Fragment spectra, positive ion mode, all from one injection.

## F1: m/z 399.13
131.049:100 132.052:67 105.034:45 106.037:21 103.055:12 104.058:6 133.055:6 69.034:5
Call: Fragments with one fitting formula: 103.055 C8H7+, 69.034 C4H5O+. Retention 4.3 min.

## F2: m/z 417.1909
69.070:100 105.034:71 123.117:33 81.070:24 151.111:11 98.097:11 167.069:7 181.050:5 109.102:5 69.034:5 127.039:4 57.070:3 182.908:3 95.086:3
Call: Fragments with one fitting formula: 123.117 C9H15+, 109.102 C8H13+, 98.097 C6H12N+, 81.070 C6H9+, 69.070 C5H9+. Retention 4.4 min.

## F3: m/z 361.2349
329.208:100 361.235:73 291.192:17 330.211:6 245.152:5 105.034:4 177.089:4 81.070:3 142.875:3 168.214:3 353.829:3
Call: Unknown. Retention 4.4 min.

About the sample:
Source: Euphorbiaceae
Acquired on: Q-Exactive Plus
Preparation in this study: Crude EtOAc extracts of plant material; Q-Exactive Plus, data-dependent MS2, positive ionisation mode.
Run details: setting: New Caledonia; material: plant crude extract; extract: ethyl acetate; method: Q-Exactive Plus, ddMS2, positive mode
Dataset: New Caledonian Euphorbiaceae part1
Repository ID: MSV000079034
